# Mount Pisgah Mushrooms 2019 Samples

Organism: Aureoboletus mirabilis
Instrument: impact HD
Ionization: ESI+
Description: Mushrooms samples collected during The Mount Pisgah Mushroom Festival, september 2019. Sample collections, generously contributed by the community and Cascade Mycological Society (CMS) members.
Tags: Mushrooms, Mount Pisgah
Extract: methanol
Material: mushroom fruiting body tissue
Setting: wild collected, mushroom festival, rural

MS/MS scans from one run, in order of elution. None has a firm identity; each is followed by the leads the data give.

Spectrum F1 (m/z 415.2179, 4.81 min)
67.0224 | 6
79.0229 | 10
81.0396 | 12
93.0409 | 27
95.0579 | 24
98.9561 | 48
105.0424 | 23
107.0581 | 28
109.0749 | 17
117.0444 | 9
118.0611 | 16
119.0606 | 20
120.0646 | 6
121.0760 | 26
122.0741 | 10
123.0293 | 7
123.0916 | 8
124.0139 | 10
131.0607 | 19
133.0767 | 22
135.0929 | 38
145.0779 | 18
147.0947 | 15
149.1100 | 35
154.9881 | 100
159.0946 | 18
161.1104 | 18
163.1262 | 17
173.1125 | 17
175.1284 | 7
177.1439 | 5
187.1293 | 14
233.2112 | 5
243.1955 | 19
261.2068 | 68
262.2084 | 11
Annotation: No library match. No confident formula. Low-mass fragments fit 131.0607 C8H7N2+, 123.0916 C7H11N2+, 121.0760 C7H9N2+, 119.0606 C7H7N2+, 117.0444 C7H5N2+.

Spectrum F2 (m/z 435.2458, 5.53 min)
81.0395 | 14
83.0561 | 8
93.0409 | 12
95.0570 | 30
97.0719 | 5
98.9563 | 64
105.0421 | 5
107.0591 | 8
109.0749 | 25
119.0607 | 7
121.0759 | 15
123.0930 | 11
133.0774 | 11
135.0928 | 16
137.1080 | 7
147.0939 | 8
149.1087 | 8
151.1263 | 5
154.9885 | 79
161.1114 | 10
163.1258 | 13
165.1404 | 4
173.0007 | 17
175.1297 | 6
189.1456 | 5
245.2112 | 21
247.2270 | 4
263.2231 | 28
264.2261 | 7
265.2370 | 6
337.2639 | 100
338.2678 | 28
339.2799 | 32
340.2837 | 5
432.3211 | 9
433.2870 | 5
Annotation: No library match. No confident formula. Low-mass fragments fit 137.1080 C8H13N2+, 121.0759 C7H9N2+, 119.0607 C7H7N2+.

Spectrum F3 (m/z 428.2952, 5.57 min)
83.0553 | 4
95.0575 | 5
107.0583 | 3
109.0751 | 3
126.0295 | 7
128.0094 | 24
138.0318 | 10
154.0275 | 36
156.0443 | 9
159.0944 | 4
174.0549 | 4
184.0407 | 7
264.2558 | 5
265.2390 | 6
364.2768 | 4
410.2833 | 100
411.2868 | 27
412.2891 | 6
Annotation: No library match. Candidate ion formulas, none certain: C22H42N3O3S+ (71% of fragment height). Neutral losses: H2O to 410.2833.

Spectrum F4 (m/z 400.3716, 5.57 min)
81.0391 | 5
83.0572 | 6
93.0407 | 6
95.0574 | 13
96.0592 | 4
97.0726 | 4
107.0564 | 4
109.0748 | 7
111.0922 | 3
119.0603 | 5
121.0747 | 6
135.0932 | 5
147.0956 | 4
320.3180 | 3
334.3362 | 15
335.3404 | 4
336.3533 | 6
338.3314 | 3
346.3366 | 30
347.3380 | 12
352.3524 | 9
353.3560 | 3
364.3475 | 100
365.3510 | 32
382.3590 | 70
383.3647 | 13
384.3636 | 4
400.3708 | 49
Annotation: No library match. No confident formula. Neutral losses: H2O to 382.3590. Low-mass fragments fit 119.0603 C7H7N2+.

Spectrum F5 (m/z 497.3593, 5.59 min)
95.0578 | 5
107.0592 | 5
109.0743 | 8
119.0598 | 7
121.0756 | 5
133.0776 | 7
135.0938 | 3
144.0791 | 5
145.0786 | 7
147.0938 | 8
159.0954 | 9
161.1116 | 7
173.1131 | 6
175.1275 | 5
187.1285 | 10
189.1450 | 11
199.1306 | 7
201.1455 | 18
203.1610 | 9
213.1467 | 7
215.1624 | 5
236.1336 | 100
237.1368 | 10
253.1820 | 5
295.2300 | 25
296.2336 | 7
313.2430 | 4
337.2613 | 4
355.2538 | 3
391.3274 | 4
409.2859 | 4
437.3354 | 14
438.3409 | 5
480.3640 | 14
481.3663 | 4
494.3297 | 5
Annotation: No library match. No confident formula. Neutral losses: C2H4O2 to 437.3354. Low-mass fragments fit 119.0598 C7H7N2+.

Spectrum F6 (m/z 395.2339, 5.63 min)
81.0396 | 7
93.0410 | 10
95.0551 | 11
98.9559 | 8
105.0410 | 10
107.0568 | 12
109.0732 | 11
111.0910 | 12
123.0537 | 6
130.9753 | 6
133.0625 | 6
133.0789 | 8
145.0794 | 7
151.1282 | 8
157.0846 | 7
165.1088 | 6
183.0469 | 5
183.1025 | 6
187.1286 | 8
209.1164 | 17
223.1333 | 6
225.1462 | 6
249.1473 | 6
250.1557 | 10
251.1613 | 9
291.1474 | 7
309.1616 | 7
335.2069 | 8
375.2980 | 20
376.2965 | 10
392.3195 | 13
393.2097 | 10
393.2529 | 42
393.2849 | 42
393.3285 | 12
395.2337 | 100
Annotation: Ion formula probably C24H31N2O3+.

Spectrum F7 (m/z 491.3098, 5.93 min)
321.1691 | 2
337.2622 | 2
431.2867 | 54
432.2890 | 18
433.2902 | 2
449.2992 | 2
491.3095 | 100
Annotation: Ion formula probably C25H44N2NaO6+. Confidence 0.57.
Fragment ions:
  431.2867: C23H40N2NaO4+ loss of C2H4O2
  491.3095: C25H44N2NaO6+ (precursor)

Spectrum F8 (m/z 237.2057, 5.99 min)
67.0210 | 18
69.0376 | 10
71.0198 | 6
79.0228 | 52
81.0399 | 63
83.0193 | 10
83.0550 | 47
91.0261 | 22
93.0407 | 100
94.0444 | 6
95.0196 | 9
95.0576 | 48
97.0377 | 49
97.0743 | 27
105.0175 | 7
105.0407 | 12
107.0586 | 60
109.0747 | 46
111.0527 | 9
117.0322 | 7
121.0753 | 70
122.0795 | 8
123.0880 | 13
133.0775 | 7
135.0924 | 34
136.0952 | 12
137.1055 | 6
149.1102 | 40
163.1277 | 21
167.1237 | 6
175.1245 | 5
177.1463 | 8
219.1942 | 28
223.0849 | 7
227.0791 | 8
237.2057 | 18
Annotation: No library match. No confident formula. Neutral losses: H2O to 219.1942. Low-mass fragments fit 121.0753 C7H9N2+.

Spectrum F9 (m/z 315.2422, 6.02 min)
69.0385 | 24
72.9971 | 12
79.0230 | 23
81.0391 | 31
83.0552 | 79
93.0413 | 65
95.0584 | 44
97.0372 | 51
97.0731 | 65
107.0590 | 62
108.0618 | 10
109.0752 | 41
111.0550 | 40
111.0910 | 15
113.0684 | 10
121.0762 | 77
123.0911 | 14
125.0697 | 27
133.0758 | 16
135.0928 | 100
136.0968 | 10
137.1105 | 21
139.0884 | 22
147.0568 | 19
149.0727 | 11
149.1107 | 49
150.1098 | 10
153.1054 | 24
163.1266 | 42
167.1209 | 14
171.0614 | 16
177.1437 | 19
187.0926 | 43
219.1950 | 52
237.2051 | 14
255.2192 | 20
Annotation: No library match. No confident formula. Low-mass fragments fit 133.0758 C8H9N2+, 123.0911 C7H11N2+, 121.0762 C7H9N2+, 111.0910 C6H11N2+, 111.0550 C5H7N2O+, 109.0752 C6H9N2+.

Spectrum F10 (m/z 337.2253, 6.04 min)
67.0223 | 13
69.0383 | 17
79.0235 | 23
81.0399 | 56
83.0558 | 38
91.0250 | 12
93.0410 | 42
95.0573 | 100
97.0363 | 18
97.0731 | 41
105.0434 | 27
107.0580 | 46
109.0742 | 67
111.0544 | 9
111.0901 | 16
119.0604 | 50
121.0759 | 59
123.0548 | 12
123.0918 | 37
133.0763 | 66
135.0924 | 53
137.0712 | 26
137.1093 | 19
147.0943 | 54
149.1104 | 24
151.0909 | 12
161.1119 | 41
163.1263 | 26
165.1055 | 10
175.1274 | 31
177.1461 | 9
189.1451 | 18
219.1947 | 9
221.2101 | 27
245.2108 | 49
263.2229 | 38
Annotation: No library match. No confident formula. Neutral losses: C2H2O3 to 263.2229. Low-mass fragments fit 137.0712 C7H9N2O+, 133.0763 C8H9N2+, 123.0918 C7H11N2+, 121.0759 C7H9N2+, 119.0604 C7H7N2+, 111.0544 C5H7N2O+.

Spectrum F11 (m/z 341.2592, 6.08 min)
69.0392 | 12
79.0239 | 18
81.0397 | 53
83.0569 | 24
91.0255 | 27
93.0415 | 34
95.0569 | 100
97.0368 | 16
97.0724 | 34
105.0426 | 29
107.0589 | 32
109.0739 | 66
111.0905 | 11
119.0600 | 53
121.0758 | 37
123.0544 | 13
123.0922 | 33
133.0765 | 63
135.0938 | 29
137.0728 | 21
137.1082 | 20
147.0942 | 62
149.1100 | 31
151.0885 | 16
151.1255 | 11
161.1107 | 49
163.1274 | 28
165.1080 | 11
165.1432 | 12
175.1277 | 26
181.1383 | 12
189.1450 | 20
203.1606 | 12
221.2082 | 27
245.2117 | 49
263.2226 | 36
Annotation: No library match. No confident formula. Low-mass fragments fit 137.1082 C8H13N2+, 133.0765 C8H9N2+, 123.0922 C7H11N2+, 121.0758 C7H9N2+, 119.0600 C7H7N2+.

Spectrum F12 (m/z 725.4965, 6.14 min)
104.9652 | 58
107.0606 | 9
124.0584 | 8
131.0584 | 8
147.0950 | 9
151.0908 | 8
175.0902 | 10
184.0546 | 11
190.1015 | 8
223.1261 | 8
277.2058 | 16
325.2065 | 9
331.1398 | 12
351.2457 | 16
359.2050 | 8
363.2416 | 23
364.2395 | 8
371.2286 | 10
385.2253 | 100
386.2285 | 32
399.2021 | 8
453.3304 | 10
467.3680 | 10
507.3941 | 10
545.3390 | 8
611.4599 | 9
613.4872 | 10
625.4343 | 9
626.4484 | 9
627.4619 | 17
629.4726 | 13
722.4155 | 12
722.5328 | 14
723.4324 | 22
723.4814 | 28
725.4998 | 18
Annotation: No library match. No confident formula. Low-mass fragments fit 107.0606 C6H7N2+.

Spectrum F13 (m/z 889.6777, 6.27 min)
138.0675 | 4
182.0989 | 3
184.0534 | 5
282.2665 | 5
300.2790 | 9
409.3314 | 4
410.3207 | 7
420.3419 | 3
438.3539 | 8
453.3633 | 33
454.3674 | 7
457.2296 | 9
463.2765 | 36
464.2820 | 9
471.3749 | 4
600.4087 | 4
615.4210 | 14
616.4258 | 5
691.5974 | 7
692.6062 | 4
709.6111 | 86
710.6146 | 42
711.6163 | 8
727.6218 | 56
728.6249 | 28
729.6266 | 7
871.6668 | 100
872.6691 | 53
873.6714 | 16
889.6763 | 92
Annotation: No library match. No confident formula. Neutral losses: H2O to 871.6668, C6H10O5 to 727.6218, C6H12O6 to 709.6111.

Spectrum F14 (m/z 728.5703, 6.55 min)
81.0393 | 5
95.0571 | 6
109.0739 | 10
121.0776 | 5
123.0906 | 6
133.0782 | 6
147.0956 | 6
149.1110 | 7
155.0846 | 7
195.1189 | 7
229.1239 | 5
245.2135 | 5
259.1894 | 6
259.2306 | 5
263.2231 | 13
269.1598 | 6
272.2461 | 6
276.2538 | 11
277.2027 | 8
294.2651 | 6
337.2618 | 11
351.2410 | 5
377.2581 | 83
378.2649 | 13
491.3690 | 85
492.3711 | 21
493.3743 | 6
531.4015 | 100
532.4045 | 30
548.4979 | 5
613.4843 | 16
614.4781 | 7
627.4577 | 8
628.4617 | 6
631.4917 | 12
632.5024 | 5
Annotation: Ion formula probably C41H78NO9+. A better scan would help confirm this. Some main peaks are unassigned, so the spectrum may be mixed.

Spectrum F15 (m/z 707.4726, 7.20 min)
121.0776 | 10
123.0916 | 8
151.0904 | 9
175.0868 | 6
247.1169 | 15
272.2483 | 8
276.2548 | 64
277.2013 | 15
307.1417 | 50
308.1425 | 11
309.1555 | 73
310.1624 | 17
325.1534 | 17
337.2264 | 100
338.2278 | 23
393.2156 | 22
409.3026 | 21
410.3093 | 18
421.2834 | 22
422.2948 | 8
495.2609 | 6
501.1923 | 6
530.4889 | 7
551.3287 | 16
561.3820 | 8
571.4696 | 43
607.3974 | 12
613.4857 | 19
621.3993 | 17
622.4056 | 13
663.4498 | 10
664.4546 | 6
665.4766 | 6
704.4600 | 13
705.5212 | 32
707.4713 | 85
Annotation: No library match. No confident formula. Low-mass fragments fit 123.0916 C7H11N2+.

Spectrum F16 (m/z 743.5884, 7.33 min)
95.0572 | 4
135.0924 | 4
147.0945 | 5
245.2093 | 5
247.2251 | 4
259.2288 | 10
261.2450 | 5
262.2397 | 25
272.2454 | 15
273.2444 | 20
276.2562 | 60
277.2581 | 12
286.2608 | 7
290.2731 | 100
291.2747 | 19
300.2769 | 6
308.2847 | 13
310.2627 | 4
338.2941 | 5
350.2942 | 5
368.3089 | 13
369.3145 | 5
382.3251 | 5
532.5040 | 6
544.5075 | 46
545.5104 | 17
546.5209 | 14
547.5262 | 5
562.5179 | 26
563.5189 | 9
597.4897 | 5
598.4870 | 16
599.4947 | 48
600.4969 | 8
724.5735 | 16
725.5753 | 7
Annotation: Ion formula probably C42H80NO9+. The selected precursor is its M+1 isotope peak.
